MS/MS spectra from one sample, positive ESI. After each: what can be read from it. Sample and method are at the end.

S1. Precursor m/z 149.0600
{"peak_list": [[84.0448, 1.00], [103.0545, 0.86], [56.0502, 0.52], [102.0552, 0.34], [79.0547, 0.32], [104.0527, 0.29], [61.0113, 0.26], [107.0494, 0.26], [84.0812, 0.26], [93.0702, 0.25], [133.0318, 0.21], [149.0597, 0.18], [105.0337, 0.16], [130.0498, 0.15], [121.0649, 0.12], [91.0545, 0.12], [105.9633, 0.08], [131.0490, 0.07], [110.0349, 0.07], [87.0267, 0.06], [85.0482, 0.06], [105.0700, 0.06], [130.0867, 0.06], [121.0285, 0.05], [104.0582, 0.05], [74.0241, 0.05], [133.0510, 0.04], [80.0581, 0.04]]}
Losses from the precursor: CO to 121.0649, C2H2O to 107.0494, CH2O2 to 103.0545. Small ions: 110.0349 C4H4N3O+, 107.0494 C7H7O+, 105.0700 C8H9+, 103.0545 C8H7+, 93.0702 C7H9+, 91.0545 C7H7+, 84.0812 C5H10N+, 79.0547 C6H7+, 56.0502 C3H6N+. No formula scored well. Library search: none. RT 40 s.

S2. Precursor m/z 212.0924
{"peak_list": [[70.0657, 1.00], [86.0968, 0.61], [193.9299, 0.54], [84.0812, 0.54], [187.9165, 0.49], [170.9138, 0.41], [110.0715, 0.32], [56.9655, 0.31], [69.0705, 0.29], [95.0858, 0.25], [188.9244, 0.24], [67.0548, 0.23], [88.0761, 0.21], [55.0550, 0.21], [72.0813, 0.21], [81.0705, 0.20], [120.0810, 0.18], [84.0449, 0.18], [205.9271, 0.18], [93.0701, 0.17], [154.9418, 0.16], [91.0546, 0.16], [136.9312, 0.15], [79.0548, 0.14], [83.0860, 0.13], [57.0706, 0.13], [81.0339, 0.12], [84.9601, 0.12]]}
Ion formula probably C10H14NO4+. A better scan would help confirm this. RT 47 s.
Peaks: 120.0810: C8H10N+ (C2H4O4 lost); 95.0858: C7H11+ (C3H3NO4 lost); 93.0701: C7H9+ (C3H5NO4 lost); 91.0546: C7H7+ (C3H7NO4 lost); 88.0761: C4H10NO+ (C6H4O3 lost); 84.0812: C5H10N+ (C5H4O4 lost); 84.0449: C4H6NO+ (C6H8O3 lost); 83.0860: C6H11+ (C4H3NO4 lost); 81.0705: C6H9+ (C4H5NO4 lost); 81.0339: C5H5O+ (C5H9NO3 lost); 79.0548: C6H7+ (C4H7NO4 lost); 72.0813: C4H10N+ (C6H4O4 lost); 70.0657: C4H8N+ (C6H6O4 lost); 69.0705: C5H9+ (C5H5NO4 lost); 67.0548: C5H7+ (C5H7NO4 lost); 57.0706: C4H9+ (C6H5NO4 lost); 55.0550: C4H7+ (C6H7NO4 lost)

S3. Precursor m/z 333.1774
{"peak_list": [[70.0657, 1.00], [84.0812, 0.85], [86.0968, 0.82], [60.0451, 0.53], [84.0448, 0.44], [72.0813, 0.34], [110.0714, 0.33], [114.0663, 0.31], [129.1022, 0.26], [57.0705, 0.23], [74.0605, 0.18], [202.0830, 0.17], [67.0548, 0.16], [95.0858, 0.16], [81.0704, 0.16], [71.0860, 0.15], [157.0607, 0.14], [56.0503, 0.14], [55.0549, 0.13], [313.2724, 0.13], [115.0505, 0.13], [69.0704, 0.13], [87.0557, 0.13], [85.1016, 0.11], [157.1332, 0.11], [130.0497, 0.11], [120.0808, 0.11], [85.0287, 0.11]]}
Small ions: 157.0607 C6H9N2O3+, 130.0497 C5H8NO3+, 120.0808 C8H10N+, 115.0505 C4H7N2O2+, 114.0663 C4H8N3O+, 110.0714 C5H8N3+, 95.0858 C7H11+, 87.0557 C3H7N2O+, 86.0968 C5H12N+, 85.1016 C6H13+, 85.0287 C4H5O2+, 84.0812 C5H10N+, 84.0448 C4H6NO+, 81.0704 C6H9+, 74.0605 C3H8NO+, 72.0813 C4H10N+, 71.0860 C5H11+, 70.0657 C4H8N+, 69.0704 C5H9+, 67.0548 C5H7+, 60.0451 C2H6NO+, 57.0705 C4H9+, 56.0503 C3H6N+, 55.0549 C4H7+. Ranked ion formulas (unconfirmed): C13H25N4O6+ (score 0.28, explains 97%). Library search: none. RT 51 s.

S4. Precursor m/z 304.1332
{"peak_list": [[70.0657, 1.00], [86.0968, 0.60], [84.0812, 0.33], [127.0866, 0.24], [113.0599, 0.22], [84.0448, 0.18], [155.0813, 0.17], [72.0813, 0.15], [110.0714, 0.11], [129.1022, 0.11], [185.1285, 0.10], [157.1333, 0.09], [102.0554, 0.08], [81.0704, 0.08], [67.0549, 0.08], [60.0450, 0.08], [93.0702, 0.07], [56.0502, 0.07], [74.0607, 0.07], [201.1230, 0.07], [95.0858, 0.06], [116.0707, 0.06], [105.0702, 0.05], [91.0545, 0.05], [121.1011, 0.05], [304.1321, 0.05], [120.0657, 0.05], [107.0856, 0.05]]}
Ranked ion formulas (unconfirmed): C20H18NO2+ (score 0.65, explains 69%); C12H22N3O4S+ (score 0.34, explains 100%). Top candidate: [M+H]+ of C20H17NO2. Assuming C20H18NO2+: main product ions: 116.0707 C5H10NO2+, 113.0599 C6H9O2+, 107.0856 C8H11+, 105.0702 C8H9+, 102.0554 C4H8NO2+, 95.0858 C7H11+, 93.0702 C7H9+, 91.0545 C7H7+, 84.0812 C5H10N+, 84.0448 C4H6NO+, 81.0704 C6H9+, 74.0607 C3H8NO+, 72.0813 C4H10N+, 70.0657 C4H8N+, 67.0549 C5H7+, 60.0450 C2H6NO+, 56.0502 C3H6N+. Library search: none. RT 51 s.

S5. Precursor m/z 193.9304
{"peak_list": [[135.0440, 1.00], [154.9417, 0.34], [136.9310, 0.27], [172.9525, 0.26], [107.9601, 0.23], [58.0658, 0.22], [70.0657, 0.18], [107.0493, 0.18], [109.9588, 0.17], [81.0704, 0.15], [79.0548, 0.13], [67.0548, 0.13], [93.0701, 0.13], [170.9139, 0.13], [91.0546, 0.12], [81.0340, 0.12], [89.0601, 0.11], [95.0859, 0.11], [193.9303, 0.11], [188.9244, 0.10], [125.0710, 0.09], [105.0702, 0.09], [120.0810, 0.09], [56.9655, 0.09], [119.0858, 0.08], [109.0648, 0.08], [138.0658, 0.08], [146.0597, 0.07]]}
No formula scored well. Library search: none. RT 69 s.

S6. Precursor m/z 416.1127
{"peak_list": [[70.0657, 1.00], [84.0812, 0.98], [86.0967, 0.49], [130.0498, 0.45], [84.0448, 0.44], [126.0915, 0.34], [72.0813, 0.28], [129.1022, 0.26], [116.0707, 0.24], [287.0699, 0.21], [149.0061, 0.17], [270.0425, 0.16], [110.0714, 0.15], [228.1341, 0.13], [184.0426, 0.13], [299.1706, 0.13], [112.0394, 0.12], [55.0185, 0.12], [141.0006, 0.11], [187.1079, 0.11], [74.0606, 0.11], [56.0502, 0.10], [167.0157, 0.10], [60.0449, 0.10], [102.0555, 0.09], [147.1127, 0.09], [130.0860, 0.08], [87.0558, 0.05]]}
[M+H]+ of C16H21N3O8S; a weak lead is Glut-bsq conjugate, NC(CCC(=O)NC(CSc1cc(O)ccc1O)C(=O)NCC(=O)O)C(=O)O or something close to it. Class: Carboxylic acids and derivatives. RT 73 s.
Peaks: 287.0699: C11H15N2O5S+ (C5H7NO3 lost); 270.0425: C11H12NO5S+ (C5H10N2O3 lost); 228.1341: C10H18N3O3+ (C6H4O5S lost); 187.1079: C8H15N2O3+; 184.0426: C8H10NO2S+; 167.0157: C8H7O2S+; 149.0061: C8H5OS+; 147.1127: C6H15N2O2+; 141.0006: C6H5O2S+; 130.0860: C6H12NO2+; 130.0498: C5H8NO3+; 129.1022: C6H13N2O+; 126.0915: C7H12NO+; 116.0707: C5H10NO2+; 112.0394: C5H6NO2+; 110.0714: C5H8N3+; 102.0555: C4H8NO2+; 87.0558: C3H7N2O+; 86.0967: C5H12N+; 84.0812: C5H10N+; 84.0448: C4H6NO+; 74.0606: C3H8NO+; 72.0813: C4H10N+; 70.0657: C4H8N+; 60.0449: C2H6NO+; 56.0502: C3H6N+; 55.0185: C3H3O+
Candidates for C16H21N3O8S [M+H]+, with the chance of each: Glut-bsq conjugate, NC(CCC(=O)NC(CSc1cc(O)ccc1O)C(=O)NCC(=O)O)C(=O)O 0.50; NC(CCC(=O)NC(CSc1ccc(O)c(O)c1)C(=O)NCC(=O)O)C(=O)O (in silico) 0.03; none of these 0.47

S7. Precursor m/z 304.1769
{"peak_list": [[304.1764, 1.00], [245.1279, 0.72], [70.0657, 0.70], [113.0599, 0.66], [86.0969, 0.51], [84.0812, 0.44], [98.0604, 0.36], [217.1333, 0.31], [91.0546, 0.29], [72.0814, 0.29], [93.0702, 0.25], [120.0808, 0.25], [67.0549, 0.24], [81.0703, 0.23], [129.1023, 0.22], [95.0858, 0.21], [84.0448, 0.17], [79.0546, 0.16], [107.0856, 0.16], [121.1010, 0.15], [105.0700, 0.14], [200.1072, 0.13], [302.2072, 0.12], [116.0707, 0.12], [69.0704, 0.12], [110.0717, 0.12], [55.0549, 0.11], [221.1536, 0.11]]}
Ion formula probably C15H22N5O2+. RT 85 s.
Peaks: 304.1764: C15H22N5O2+ precursor; 217.1333: C13H17N2O+ (C2H5N3O lost); 200.1072: C13H14NO+ (C2H8N4O lost); 129.1023: C6H13N2O+ (C9H9N3O lost); 121.1010: C9H13+ (C6H9N5O2 lost); 120.0808: C8H10N+ (C7H12N4O2 lost); 116.0707: C5H10NO2+ (C10H12N4 lost); 113.0599: C6H9O2+ (C9H13N5 lost); 110.0717: C5H8N3+ (C10H14N2O2 lost); 107.0856: C8H11+ (C7H11N5O2 lost); 105.0700: C8H9+ (C7H13N5O2 lost); 98.0604: C5H8NO+; 95.0858: C7H11+; 93.0702: C7H9+; 91.0546: C7H7+; 86.0969: C5H12N+; 84.0812: C5H10N+; 84.0448: C4H6NO+; 81.0703: C6H9+; 79.0546: C6H7+; 72.0814: C4H10N+; 70.0657: C4H8N+; 69.0704: C5H9+; 67.0549: C5H7+; 55.0549: C4H7+

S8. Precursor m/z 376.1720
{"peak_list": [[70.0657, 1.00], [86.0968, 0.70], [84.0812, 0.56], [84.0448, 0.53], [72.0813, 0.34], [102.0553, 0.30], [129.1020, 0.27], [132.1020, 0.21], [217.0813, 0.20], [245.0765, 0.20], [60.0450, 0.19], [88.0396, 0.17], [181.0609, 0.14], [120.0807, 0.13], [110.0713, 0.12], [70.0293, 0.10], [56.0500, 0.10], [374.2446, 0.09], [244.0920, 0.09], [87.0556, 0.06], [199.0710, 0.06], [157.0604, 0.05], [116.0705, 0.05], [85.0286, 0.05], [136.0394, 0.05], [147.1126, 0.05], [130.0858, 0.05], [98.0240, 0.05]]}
Ion C15H26N3O8+, likely [M+H]+ of C15H25N3O8; structure open. Class: Polypeptides. RT 101 s.
Peaks: 245.0765: C9H13N2O6+ (C6H13NO2 lost); 199.0710: C8H11N2O4+ (C7H15NO4 lost); 181.0609: C8H9N2O3+ (C7H17NO5 lost); 157.0604: C6H9N2O3+; 147.1126: C6H15N2O2+; 136.0394: C7H6NO2+; 132.1020: C6H14NO2+; 130.0858: C6H12NO2+; 129.1020: C6H13N2O+; 120.0807: C8H10N+; 116.0705: C5H10NO2+; 110.0713: C5H8N3+; 102.0553: C4H8NO2+; 98.0240: C4H4NO2+; 88.0396: C3H6NO2+; 87.0556: C3H7N2O+; 86.0968: C5H12N+; 85.0286: C4H5O2+; 84.0812: C5H10N+; 84.0448: C4H6NO+; 72.0813: C4H10N+; 70.0657: C4H8N+; 70.0293: C3H4NO+; 60.0450: C2H6NO+; 56.0500: C3H6N+
Candidates for C15H25N3O8 [M+H]+, with the chance of each: Asp-Glu-Ile, CCC(C)C(NC(=O)C(CCC(=O)O)NC(=O)C(N)CC(=O)O)C(=O)O 0.12; Asp-Glu-Leu, CC(C)CC(NC(=O)C(CCC(=O)O)NC(=O)C(N)CC(=O)O)C(=O)O 0.10; Glu-Asp-Leu, CC(C)CC(NC(=O)C(CC(=O)O)NC(=O)C(N)CCC(=O)O)C(=O)O 0.03; none of these 0.75

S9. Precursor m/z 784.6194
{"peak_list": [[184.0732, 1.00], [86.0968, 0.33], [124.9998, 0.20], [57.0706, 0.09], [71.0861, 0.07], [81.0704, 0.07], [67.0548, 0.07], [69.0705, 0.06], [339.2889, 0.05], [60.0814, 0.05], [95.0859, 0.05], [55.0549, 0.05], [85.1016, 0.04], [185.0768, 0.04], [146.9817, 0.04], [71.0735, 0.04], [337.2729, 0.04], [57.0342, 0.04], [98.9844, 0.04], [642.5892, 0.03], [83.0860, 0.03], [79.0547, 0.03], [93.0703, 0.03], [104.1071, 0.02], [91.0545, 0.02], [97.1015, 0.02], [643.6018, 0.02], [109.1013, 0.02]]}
Ion C45H87NO7P+, likely [M+H]+ of C45H86NO7P; structure open. Class: Glycerophospholipids. RT 217 s.
Peaks: 339.2889: C21H39O3+; 184.0732: C5H15NO4P+; 124.9998: C2H6O4P+; 95.0859: C7H11+; 86.0968: C5H12N+; 85.1016: C6H13+; 81.0704: C6H9+; 71.0861: C5H11+; 69.0705: C5H9+; 67.0548: C5H7+; 60.0814: C3H10N+; 57.0706: C4H9+; 55.0549: C4H7+

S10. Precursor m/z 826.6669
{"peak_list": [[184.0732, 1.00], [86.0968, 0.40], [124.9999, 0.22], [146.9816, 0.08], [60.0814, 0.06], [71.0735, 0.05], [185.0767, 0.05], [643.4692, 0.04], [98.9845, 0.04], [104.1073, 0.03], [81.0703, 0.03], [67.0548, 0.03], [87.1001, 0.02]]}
Ion formula probably C46H94NNaO7P+. Class: Glycerophospholipids. This ion alone may not settle the call. RT 223 s.
Peaks: 146.9816: C2H5NaO4P+; 86.0968: C5H12N+; 60.0814: C3H10N+

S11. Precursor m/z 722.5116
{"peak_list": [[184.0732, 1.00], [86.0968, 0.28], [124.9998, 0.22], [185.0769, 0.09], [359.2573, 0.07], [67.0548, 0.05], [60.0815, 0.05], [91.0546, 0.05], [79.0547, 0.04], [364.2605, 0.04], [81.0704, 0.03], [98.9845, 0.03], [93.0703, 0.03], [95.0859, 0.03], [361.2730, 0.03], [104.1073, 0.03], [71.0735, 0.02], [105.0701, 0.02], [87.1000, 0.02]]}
Ion formula probably C41H73NO7P+. Class: Glycerophospholipids. RT 226 s.
Peaks: 359.2573: C23H35O3+; 184.0732: C5H15NO4P+; 124.9998: C2H6O4P+; 91.0546: C7H7+; 86.0968: C5H12N+; 79.0547: C6H7+; 67.0548: C5H7+; 60.0815: C3H10N+

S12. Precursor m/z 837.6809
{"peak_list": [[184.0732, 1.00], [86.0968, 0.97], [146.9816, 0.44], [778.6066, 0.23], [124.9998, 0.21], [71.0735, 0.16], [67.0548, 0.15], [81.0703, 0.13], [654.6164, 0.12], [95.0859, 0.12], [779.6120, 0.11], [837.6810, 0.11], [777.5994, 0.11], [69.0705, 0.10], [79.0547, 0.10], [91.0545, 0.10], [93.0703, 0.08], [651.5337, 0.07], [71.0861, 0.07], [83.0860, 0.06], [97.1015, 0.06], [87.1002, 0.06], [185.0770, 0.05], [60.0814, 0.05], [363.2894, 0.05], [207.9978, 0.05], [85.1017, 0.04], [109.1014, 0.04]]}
Ion formula probably C47H95N2NaO6P+. A better scan would help confirm this. RT 226 s.
Peaks: 837.6810: C47H95N2NaO6P+ precursor; 778.6066: C44H86NNaO6P+ (C3H9N lost); 654.6164: C42H81NNaO2+ (C5H14NO4P lost); 207.9978: C3H8NNaO6P+; 146.9816: C2H5NaO4P+; 109.1014: C8H13+; 97.1015: C7H13+; 95.0859: C7H11+; 93.0703: C7H9+; 91.0545: C7H7+; 86.0968: C5H12N+; 85.1017: C6H13+; 83.0860: C6H11+; 81.0703: C6H9+; 79.0547: C6H7+; 71.0861: C5H11+; 69.0705: C5H9+; 67.0548: C5H7+; 60.0814: C3H10N+

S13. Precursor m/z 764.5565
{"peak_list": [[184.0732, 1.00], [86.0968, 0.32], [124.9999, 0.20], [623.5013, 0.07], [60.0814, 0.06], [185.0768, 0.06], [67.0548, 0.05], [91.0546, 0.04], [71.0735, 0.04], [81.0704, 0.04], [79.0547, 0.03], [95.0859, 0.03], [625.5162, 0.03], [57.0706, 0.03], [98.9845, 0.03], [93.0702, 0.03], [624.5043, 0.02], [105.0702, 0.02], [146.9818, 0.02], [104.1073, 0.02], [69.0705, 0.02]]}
Likely the lipid PC O-36:6 (C44H78NO7P, [M+H]+). RT 231 s.
Peaks: 623.5013: C34H72O7P+ (C10H7N lost); 184.0732: C5H15NO4P+; 124.9999: C2H6O4P+; 86.0968: C5H12N+; 67.0548: C5H7+; 60.0814: C3H10N+

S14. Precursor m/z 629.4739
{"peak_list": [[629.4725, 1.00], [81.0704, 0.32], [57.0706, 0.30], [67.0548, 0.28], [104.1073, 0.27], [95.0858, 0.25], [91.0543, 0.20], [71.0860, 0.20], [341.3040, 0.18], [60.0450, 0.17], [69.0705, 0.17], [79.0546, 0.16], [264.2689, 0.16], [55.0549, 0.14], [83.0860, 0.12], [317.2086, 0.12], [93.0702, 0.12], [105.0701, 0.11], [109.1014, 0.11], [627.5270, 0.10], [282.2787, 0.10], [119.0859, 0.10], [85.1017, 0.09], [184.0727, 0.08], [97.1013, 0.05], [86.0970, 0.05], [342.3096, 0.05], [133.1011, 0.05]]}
Small ions: 133.1011 C10H13+, 119.0859 C9H11+, 109.1014 C8H13+, 105.0701 C8H9+, 104.1073 C5H14NO+, 97.1013 C7H13+, 95.0858 C7H11+, 93.0702 C7H9+, 91.0543 C7H7+, 86.0970 C5H12N+, 85.1017 C6H13+, 83.0860 C6H11+, 81.0704 C6H9+, 79.0546 C6H7+, 71.0860 C5H11+, 69.0705 C5H9+, 67.0548 C5H7+, 60.0450 C2H6NO+, 57.0706 C4H9+, 55.0549 C4H7+. Ranked ion formulas (unconfirmed): C34H65N2O8+ (score 0.17, explains 91%). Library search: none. RT 239 s.

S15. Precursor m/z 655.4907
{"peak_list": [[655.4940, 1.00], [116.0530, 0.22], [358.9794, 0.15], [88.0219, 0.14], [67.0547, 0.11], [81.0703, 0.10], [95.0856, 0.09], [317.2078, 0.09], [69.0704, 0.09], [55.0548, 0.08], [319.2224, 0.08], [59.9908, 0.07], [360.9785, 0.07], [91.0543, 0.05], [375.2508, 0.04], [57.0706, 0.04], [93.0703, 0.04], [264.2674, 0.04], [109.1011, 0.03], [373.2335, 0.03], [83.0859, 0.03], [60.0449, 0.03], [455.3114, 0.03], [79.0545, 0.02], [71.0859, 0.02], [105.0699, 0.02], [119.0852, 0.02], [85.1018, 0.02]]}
The ion is C39H68NaO6+. This ion alone may not settle the call. RT 239 s.

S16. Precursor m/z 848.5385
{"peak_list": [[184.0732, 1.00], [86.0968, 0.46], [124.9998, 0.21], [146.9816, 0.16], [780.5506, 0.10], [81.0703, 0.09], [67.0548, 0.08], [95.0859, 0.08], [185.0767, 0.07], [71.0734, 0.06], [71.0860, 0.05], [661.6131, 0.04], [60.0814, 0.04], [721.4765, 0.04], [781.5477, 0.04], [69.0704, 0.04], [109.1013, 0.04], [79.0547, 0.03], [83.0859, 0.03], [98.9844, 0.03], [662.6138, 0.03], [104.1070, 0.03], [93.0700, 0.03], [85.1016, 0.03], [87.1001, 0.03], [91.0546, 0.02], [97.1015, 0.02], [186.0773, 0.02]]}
Small ions: 95.0859 C7H11+, 86.0968 C5H12N+, 81.0703 C6H9+, 67.0548 C5H7+. No formula scored well. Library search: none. RT 255 s.

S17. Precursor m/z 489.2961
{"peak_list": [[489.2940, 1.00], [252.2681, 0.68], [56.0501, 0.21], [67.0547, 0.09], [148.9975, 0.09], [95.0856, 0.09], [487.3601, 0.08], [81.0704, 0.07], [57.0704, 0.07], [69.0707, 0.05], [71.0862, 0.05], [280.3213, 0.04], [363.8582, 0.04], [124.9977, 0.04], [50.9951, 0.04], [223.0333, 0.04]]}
The ion is C23H47NaO7P+. A better scan would help confirm this. RT 261 s.

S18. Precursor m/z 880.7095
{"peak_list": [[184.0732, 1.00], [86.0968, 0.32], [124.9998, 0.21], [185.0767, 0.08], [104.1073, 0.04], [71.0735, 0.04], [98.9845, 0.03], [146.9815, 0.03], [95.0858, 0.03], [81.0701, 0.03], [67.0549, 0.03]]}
Tentatively the lipid PC O-44:5 (C52H96NO7P, [M+H]+). What was isolated is the M+2 isotope of that ion. RT 262 s.

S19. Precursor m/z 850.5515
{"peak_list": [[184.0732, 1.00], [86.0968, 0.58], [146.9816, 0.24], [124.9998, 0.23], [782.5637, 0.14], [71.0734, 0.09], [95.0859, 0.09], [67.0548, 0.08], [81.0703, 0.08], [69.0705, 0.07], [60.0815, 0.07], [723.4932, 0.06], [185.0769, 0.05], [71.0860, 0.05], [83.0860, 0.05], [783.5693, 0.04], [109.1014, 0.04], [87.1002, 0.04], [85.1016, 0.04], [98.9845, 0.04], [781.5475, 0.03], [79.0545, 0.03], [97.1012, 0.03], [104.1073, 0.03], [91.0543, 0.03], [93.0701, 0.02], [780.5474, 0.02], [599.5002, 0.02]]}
Small ions: 95.0859 C7H11+, 86.0968 C5H12N+, 81.0703 C6H9+, 69.0705 C5H9+, 67.0548 C5H7+, 60.0815 C3H10N+. No formula scored well. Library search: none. RT 269 s.

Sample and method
Acquired on: Q Exactive Plus
Study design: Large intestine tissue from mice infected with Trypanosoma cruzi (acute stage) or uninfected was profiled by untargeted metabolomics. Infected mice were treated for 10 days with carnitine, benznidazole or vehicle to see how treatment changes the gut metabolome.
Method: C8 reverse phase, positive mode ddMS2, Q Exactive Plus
Run type: pooled QC
Study: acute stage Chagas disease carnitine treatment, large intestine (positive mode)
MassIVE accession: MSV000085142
